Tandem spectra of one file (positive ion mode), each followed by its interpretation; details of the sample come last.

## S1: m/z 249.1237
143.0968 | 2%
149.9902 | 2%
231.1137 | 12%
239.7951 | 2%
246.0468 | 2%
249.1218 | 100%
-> The ion is C13H17N2O3+. This scan alone may not settle the call. tR 2.5 min.

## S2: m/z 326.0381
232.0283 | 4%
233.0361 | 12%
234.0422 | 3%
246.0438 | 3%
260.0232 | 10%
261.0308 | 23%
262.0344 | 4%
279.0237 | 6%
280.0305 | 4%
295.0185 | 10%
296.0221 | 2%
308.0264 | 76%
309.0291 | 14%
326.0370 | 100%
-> [M+H]+ of C11H11N5O3S2, probably Urothion, CSc1c(C(O)CO)sc2nc3nc(N)[nH]c(=O)c3nc12. Likely class: Pteridines and derivatives. Estimated probability 0.77. tR 2.4 min.
Possible structures for C11H11N5O3S2 [M+H]+ (probability): Urothion, CSc1c(C(O)CO)sc2nc3nc(N)[nH]c(=O)c3nc12: 0.77; something else: 0.23
Peak assignments: 326.0370: precursor; 308.0264: C11H10N5O2S2+ (loss of H2O); 295.0185: C10H9N5O2S2+•; 280.0305: C10H10N5OS2+ (loss of CH2O2); 261.0308: C10H7N5O2S+•; 260.0232: C10H6N5O2S+ (loss of CH6OS); 232.0283: C9H6N5OS+ (loss of C2H6O2S)

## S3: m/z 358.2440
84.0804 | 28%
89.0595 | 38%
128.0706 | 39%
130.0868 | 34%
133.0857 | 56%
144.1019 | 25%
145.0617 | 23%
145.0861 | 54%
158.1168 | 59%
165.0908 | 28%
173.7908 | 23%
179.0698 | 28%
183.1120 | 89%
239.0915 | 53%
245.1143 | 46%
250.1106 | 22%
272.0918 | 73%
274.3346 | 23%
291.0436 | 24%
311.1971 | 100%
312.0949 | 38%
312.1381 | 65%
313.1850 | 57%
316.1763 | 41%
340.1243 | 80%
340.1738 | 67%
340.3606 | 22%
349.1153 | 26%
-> Best ion formula, uncertain: C15H36NO8+. This scan alone may not settle the call. tR 2.4 min.

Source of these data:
Source given for the study: environmental samples
Acquired on: LTQ Orbitrap Elite
Run details: latitude and longitude as deposited: 32.55 N, 117.08 W; material: seawater or river water; method: LC-MS/MS positive mode, LTQ Orbitrap Elite; extract: PPL solid-phase extraction; site: Tijuana River; setting: river water (Tijuana River)
Data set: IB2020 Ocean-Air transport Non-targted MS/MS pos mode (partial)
